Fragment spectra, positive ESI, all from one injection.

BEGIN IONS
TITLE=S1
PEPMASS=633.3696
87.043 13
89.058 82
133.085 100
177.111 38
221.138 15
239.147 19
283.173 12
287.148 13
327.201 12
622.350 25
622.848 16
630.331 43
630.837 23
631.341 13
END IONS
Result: Tentatively COC(=O)CCOCCOCCOCCOCCOCCOCCOCCOCCOCCOCCOCCOCCO (C28H56O15, [M+H]+). This scan alone may not settle the call. RT = 196 s.
Peak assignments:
  327.201 C14H31O8+
  287.148 C14H23O6+
  283.173 C12H27O7+
  239.147 C10H23O6+
  221.138 C10H21O5+
  177.111 C8H17O4+
  133.085 C6H13O3+
  87.043 C4H7O2+
Possible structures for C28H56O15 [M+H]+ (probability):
  COC(=O)CCOCCOCCOCCOCCOCCOCCOCCOCCOCCOCCOCCOCCO, p=0.62
  other, p=0.38

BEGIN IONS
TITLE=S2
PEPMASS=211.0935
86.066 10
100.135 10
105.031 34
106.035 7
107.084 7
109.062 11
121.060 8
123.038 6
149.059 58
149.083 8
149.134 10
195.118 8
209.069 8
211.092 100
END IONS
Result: Best ion formula, uncertain: C9H16NaO4+. RT = 178 s

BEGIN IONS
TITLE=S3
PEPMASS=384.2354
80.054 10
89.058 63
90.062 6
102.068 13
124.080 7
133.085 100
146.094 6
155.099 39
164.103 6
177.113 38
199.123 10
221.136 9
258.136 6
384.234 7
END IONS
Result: Best ion formula, uncertain: C20H34NO6+. This scan alone may not settle the call. RT = 185 s.
Peak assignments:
  384.234 precursor
  177.113 C11H15NO+•
  133.085 C6H13O3+

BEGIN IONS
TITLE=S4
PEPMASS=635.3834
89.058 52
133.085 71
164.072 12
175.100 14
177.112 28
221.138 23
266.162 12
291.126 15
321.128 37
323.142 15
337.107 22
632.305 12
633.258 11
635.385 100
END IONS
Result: Best ion formula, uncertain: C28H59O15+. This scan alone may not settle the call. RT = 174 s

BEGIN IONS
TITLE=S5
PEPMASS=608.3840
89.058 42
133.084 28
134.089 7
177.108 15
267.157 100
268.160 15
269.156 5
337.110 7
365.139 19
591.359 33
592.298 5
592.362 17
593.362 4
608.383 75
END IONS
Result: The ion is C26H58NO14+. This scan alone may not settle the call. RT = 170 s

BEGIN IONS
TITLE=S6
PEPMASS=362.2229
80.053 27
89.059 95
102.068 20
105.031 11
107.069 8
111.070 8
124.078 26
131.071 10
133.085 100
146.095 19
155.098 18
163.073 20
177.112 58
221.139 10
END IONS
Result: Fragments with one fitting formula: 146.095 C10H12N+, 107.069 C4H11O3+, 89.059 C4H9O2+. No formula scored well. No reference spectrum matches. RT = 180 s

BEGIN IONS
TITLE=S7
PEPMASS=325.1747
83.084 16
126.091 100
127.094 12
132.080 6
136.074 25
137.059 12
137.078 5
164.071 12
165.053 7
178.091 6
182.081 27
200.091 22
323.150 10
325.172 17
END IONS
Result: Ion C16H25N2O5+, likely [M+H]+ of C16H24N2O5; structure open. This scan alone may not settle the call. RT = 160 s.
Peak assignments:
  325.172 precursor
  200.091 C9H14NO4+
  182.081 C9H12NO3+
  165.053 C9H9O3+
  164.071 C9H10NO2+
  137.059 C8H9O2+
  132.080 C9H10N+
  126.091 C7H12NO+

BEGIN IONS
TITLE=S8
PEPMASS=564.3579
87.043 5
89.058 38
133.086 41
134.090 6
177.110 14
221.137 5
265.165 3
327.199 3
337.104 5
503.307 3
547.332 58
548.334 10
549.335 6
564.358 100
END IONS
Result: [M+NH4]+ of C24H50O13, probably dodecaethylene glycol, OCCOCCOCCOCCOCCOCCOCCOCCOCCOCCOCCOCCO. Class: Organooxygen compounds. This scan alone may not settle the call. RT = 163 s.
Peak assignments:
  564.358 precursor
  547.332 C24H51O13+ loss of NH3
  327.199 C14H31O8+ from *OCCOCCOCCOCCOCCOCCOCCO
  265.165 C12H25O6+ from *CCOCCOCCOCCOCCOCCO
  221.137 C10H21O5+ from *CCOCCOCCOCCOCCO
  133.086 C6H13O3+ from *CCOCCOCCO
  87.043 C4H7O2+
Possible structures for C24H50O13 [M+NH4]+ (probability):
  dodecaethylene glycol, OCCOCCOCCOCCOCCOCCOCCOCCOCCOCCOCCOCCO, p=0.80
  other, p=0.20

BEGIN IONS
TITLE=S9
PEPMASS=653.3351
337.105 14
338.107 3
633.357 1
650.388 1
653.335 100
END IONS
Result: Best ion formula, uncertain: C28H54NaO15+. Another ion of the same compound would help confirm this. RT = 166 s

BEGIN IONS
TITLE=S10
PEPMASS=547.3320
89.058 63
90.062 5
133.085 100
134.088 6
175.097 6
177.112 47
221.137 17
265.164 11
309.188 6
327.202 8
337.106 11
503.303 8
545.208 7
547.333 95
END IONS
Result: Fragments with one fitting formula: 133.085 C6H13O3+, 89.058 C4H9O2+. No formula scored well. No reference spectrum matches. RT = 163 s

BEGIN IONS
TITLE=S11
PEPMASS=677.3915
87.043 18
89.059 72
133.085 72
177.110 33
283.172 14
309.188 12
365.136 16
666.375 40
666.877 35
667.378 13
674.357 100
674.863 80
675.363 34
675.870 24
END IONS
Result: Fragments with one fitting formula: 89.059 C4H9O2+, 87.043 C4H7O2+. No formula scored well. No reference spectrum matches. RT = 197 s

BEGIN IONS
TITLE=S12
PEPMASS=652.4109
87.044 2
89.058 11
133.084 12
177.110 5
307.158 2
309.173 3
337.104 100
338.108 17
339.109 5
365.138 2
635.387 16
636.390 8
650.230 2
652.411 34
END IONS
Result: Best ion formula, uncertain: C28H62NO15+. RT = 174 s

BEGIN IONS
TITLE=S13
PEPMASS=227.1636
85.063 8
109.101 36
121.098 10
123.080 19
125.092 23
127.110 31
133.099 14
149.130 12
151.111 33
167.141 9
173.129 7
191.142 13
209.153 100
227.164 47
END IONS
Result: Ion C13H23O3+, likely [M+H]+ of C13H22O3; structure open. This scan alone may not settle the call. RT = 170 s.
Peak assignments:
  227.164 precursor
  209.153 C13H21O2+ loss of H2O
  191.142 C13H19O+ loss of 2 H2O
  151.111 C10H15O+ loss of C3H8O2
  123.080 C8H11O+
  109.101 C8H13+

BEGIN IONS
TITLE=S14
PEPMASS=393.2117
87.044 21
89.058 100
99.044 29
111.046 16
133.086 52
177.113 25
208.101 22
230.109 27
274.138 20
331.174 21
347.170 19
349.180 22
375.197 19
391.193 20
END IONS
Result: Losses from the precursor: C2H6O to 347.170. Fragments with one fitting formula: 133.086 C6H13O3+, 99.044 C5H7O2+, 89.058 C4H9O2+, 87.044 C4H7O2+. No formula scored well. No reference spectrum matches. RT = 179 s

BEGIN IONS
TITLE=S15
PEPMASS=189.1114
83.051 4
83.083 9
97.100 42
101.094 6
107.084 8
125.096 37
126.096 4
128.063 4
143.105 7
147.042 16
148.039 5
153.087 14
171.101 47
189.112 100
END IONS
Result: Tentatively Azelaic acid, O=C(O)CCCCCCCC(=O)O (C9H16O4, [M+H]+). Class: Fatty Acyls. RT = 178 s.
Peak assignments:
  189.112 precursor
  171.101 C9H15O3+ loss of H2O
  143.105 C8H15O2+ loss of CH2O2
  125.096 C8H13O+ loss of CH2O2 + H2O
  97.100 C7H13+ loss of C2H4O4
Possible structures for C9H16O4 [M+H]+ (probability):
  Azelaic acid, O=C(O)CCCCCCCC(=O)O, p=0.66
  other, p=0.34

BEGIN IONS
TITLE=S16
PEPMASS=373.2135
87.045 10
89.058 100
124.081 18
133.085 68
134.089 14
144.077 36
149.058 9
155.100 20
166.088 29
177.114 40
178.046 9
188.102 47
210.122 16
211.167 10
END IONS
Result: Likely magnesium adduct ion: MgC11H33N4O8+. RT = 181 s

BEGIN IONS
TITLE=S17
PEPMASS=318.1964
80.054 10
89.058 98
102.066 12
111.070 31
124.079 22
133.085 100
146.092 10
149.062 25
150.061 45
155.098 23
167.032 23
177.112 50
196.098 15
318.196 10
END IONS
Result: No formula scored well. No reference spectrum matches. RT = 173 s

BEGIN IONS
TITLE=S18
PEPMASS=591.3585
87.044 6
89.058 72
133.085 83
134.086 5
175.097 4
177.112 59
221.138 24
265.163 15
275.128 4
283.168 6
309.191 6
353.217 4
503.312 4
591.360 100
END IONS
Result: Fragments with one fitting formula: 133.085 C6H13O3+, 87.044 C4H7O2+. No formula scored well. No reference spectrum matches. RT = 169 s

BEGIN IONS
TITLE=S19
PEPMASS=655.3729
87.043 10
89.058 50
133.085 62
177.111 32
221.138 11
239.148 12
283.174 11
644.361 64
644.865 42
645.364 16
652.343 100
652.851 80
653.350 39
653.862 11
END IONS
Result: Fragments with one fitting formula: 133.085 C6H13O3+, 89.058 C4H9O2+. No formula scored well. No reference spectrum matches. RT = 195 s

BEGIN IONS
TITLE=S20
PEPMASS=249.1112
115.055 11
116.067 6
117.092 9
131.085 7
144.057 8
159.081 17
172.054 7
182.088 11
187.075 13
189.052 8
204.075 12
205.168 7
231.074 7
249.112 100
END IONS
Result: The ion is C14H17O4+. This scan alone may not settle the call. RT = 164 s

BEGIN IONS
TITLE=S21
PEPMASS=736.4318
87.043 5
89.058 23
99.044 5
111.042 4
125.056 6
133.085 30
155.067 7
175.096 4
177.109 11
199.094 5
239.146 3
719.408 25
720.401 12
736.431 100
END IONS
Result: Fragments with one fitting formula: 99.044 C5H7O2+, 87.043 C4H7O2+. No formula scored well. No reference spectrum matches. RT = 176 s

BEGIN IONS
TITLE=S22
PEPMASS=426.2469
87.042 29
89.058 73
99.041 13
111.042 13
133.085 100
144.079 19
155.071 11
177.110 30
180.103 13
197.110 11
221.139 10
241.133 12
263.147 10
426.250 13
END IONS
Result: Best ion formula, uncertain: C22H36NO7+. This scan alone may not settle the call. RT = 186 s.
Peak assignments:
  426.250 precursor
  263.147 C12H23O6+
  155.071 C11H9N+•
  144.079 C10H10N+
  133.085 C6H13O3+
  89.058 C4H9O2+

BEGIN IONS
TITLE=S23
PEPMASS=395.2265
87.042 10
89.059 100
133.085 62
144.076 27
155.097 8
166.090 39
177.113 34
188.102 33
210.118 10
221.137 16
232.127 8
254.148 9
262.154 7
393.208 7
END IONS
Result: Fragments with one fitting formula: 144.076 C5H10N3O2+, 133.085 C6H13O3+, 89.059 C4H9O2+. No formula scored well. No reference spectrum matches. RT = 184 s

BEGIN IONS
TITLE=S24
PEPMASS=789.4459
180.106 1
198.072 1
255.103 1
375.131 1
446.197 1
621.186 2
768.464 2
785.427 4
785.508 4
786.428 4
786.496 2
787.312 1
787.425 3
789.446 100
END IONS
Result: Best ion formula, uncertain: C34H70NaO18+. Another ion of the same compound would help confirm this. RT = 185 s

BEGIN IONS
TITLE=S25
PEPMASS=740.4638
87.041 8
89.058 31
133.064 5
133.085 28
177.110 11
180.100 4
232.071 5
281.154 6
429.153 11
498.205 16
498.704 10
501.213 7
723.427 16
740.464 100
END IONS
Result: Best ion formula, uncertain: C32H70NO17+. RT = 181 s

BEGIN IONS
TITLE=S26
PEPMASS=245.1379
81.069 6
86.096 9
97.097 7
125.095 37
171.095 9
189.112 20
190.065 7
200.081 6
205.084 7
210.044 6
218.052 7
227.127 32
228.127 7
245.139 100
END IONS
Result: Losses from the precursor: H2O to 227.127. Fragments with one fitting formula: 86.096 C5H12N+, 81.069 C6H9+. No formula scored well. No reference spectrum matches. RT = 172 s

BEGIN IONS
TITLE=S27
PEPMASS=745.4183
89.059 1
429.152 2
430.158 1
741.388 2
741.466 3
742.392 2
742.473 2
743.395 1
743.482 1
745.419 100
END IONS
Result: Best ion formula, uncertain: C32H66NaO17+. Another ion of the same compound would help confirm this. RT = 181 s

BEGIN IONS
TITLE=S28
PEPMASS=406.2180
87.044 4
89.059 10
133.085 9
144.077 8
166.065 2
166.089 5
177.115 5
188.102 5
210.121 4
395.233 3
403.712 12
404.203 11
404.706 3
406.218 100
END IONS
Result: Best ion formula, uncertain: C20H33NNaO6+. Another ion of the same compound would help confirm this. RT = 184 s.
Peak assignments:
  406.218 precursor
  177.115 C11H15NO+•
  166.065 C12H8N+
  133.085 C6H13O3+
  89.059 C4H9O2+
  87.044 C4H7O2+

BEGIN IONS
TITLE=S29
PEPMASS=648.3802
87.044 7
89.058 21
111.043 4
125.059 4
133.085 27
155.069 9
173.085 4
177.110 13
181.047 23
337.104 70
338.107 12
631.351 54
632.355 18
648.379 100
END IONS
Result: Ion C28H58NO15+, likely [M+NH4]+ of C28H54O15; structure open. RT = 166 s.
Peak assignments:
  648.379 precursor
  631.351 C28H55O15+ loss of NH3
  337.104 C20H17O5+
  177.110 C8H17O4+
  155.069 C8H11O3+
  133.085 C6H13O3+
  125.059 C7H9O2+
  111.043 C6H7O2+
  89.058 C4H9O2+
  87.044 C4H7O2+
Possible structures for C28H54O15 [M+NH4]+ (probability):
  O=C(O)CCCCC(=O)OCCOCCOCCOCCOCCOCCOCCOCCOCCOCCOCCO, p=0.04
  OCCOCCOCCOCCOCCOCCOC1COC2C(OCCOCCOCCOCCOCCO)COC12 (in silico), p=0.03
  O=C(CCCCC(=O)OCCOCCOCCOCCOCCOCCO)OCCOCCOCCOCCOCCO (in silico), p=0.03
  other, p=0.90

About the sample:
Sample origin: Homo sapiens
MS platform: maXis
Study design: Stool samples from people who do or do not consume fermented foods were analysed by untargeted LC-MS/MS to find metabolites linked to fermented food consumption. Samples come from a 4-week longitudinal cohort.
Material: feces
Title: Danone fermentation study
MassIVE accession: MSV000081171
